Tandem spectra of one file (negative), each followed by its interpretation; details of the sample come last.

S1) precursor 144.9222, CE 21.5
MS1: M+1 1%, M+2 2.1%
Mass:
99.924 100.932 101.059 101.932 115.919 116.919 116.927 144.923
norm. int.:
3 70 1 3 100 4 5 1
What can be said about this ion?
Likely inorganic or metal-containing ion. (p = 0.80). Elutes at 242 s.

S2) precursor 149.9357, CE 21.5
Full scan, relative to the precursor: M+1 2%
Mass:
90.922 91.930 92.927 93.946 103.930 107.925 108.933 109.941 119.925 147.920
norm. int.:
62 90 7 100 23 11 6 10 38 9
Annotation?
Likely inorganic or metal-containing ion. (p = 0.80). Elutes at 244 s.

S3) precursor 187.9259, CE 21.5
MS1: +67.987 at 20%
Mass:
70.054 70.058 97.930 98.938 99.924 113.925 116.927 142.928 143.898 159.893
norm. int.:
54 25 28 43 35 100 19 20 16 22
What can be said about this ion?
Likely inorganic or metal-containing ion. (p = 0.80). Elutes at 233 s.

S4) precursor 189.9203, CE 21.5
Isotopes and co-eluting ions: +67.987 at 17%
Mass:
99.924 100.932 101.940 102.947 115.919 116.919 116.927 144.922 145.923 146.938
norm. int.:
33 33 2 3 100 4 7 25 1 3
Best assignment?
Likely inorganic or metal-containing ion. (p = 0.80). Elutes at 248 s.

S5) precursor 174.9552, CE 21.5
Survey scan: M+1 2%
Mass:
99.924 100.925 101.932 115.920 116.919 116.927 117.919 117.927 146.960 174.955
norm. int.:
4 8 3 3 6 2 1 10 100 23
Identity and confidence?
Likely inorganic or metal-containing ion. (p = 0.80). Elutes at 233 s.

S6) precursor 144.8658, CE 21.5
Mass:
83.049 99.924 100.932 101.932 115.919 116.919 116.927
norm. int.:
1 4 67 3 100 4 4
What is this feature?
Likely inorganic or metal-containing ion. (p = 0.80) The spectrum may be mixed. Elutes at 244 s.

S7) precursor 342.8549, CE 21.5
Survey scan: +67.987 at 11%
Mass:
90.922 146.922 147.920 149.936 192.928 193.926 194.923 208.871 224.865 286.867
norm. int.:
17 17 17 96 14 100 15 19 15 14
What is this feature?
Likely inorganic or metal-containing ion. (p = 0.80). Elutes at 241 s.

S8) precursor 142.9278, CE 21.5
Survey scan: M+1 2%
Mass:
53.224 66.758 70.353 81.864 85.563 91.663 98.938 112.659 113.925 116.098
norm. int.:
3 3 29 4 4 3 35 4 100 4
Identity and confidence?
Likely inorganic or metal-containing ion. This scan alone may not settle the call. (p = 0.78). Elutes at 245 s.

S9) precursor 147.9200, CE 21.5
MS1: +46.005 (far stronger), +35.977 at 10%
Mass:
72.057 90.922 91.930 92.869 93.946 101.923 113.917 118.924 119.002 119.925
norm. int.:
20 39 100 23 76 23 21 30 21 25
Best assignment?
Likely inorganic or metal-containing ion. (p = 0.80). Elutes at 243 s.

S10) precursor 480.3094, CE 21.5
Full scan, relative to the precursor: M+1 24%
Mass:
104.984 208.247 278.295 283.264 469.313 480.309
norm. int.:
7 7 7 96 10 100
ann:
- - - [C18H35O2-] - [precursor]
What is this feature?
Probably LPE 18:0, C23H48NO7P, as [M-H]-. (p = 0.81). Elutes at 246 s.

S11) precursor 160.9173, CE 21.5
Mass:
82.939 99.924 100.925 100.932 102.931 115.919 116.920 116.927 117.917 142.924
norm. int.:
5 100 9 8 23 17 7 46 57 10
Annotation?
Likely inorganic or metal-containing ion. (p = 0.80) The spectrum may be mixed. Elutes at 248 s.

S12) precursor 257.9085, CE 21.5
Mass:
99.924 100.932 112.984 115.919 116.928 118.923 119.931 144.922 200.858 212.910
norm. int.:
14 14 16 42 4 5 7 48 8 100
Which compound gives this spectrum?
Likely inorganic or metal-containing ion. (p = 0.80). Elutes at 238 s.

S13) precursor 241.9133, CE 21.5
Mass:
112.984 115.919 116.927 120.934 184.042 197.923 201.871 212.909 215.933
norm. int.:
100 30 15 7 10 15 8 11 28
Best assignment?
Likely inorganic or metal-containing ion. (p = 0.80). Elutes at 244 s.

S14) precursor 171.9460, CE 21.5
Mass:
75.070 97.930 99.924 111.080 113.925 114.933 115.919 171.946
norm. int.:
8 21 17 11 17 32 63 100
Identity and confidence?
Likely inorganic or metal-containing ion. (p = 0.80). Elutes at 232 s.

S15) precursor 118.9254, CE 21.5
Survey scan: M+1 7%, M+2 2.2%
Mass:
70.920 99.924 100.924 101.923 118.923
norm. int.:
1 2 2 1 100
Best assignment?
Likely inorganic or metal-containing ion. (p = 0.80). Elutes at 240 s.

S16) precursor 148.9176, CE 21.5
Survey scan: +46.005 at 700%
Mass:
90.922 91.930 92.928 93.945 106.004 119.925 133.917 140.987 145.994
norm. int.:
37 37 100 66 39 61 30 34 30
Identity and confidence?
Likely inorganic or metal-containing ion. (p = 0.80). Elutes at 232 s.

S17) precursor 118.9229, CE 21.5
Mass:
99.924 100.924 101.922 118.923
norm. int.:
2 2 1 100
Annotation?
Likely inorganic or metal-containing ion. (p = 0.80). Elutes at 229 s.

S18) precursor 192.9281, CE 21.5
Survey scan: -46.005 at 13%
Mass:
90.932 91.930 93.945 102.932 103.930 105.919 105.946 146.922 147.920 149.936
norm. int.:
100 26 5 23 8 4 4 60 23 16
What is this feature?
Likely inorganic or metal-containing ion. (p = 0.80). Elutes at 238 s.

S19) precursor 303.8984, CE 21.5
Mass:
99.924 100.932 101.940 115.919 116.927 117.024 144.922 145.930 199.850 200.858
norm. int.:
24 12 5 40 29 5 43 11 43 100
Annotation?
Likely inorganic or metal-containing ion. (p = 0.80). Elutes at 236 s.

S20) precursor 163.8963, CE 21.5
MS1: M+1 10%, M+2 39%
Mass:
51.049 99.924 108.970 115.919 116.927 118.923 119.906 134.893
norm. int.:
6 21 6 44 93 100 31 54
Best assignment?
Likely inorganic or metal-containing ion. (p = 0.80). Elutes at 253 s.

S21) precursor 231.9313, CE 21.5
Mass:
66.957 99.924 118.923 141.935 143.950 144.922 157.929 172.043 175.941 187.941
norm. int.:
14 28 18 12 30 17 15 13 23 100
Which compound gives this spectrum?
Likely inorganic or metal-containing ion. (p = 0.80). Elutes at 244 s.

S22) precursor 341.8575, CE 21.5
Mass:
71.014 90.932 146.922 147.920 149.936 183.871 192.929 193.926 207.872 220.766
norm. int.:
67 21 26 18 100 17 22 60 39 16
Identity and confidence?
Likely inorganic or metal-containing ion. (p = 0.65). Elutes at 231 s.

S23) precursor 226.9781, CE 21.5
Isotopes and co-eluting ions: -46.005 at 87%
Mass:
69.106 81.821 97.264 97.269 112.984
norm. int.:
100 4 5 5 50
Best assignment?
Likely inorganic or metal-containing ion. This scan alone may not settle the call. (p = 0.78). Elutes at 246 s.

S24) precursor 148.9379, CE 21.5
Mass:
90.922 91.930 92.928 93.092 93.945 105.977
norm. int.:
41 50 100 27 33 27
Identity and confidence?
Likely inorganic or metal-containing ion. (p = 0.80) The spectrum may be mixed. Elutes at 237 s.

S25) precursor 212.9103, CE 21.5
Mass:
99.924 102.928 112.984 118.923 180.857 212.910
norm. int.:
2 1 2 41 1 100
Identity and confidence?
Likely inorganic or metal-containing ion. (p = 0.80). Elutes at 245 s.

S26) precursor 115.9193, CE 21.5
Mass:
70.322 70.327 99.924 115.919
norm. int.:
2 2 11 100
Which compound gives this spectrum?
Likely inorganic or metal-containing ion. This scan alone may not settle the call. (p = 0.78). Elutes at 243 s.

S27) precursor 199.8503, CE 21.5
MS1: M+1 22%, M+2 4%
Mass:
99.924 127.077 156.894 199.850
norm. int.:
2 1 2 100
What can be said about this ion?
Likely inorganic or metal-containing ion. This scan alone may not settle the call. (p = 0.78). Elutes at 239 s.

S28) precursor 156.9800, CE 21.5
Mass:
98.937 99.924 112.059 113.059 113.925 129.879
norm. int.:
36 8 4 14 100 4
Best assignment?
Likely inorganic or metal-containing ion. (p = 0.80). Elutes at 252 s.

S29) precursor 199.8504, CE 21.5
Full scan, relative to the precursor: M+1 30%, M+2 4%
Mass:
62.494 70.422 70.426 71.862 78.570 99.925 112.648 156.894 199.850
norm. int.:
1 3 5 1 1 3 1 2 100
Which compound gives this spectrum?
Likely inorganic or metal-containing ion. This scan alone may not settle the call. (p = 0.78). Elutes at 229 s.

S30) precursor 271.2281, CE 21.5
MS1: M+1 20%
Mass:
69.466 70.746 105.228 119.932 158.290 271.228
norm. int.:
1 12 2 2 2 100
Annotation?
Ion formula probably C16H31O3-. This scan alone may not settle the call. Elutes at 230 s.

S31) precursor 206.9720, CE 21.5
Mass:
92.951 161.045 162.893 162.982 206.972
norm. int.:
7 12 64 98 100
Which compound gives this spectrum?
Likely inorganic or metal-containing ion. (p = 0.80). Elutes at 245 s.

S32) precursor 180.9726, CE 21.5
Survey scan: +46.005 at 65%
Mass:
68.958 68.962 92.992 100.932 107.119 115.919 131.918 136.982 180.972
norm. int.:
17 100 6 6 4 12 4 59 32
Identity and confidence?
Likely inorganic or metal-containing ion. (p = 0.80). Elutes at 238 s.

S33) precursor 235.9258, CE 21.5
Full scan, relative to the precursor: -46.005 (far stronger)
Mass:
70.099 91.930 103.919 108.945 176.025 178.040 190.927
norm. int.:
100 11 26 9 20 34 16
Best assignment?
Likely inorganic or metal-containing ion. This scan alone may not settle the call. (p = 0.78). Elutes at 228 s.

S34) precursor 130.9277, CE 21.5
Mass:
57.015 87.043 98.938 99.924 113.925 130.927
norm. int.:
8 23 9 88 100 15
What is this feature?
Likely inorganic or metal-containing ion. (p = 0.80). Elutes at 230 s.

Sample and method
Species: Solanum lycopersicum
Instrument: Thermo Q Exactive Plus Orbitrap
Method: C30 reversed phase, negative mode
Material: roots
Strain: Moneymaker
Treatment: control (no waterlogging)
Extract: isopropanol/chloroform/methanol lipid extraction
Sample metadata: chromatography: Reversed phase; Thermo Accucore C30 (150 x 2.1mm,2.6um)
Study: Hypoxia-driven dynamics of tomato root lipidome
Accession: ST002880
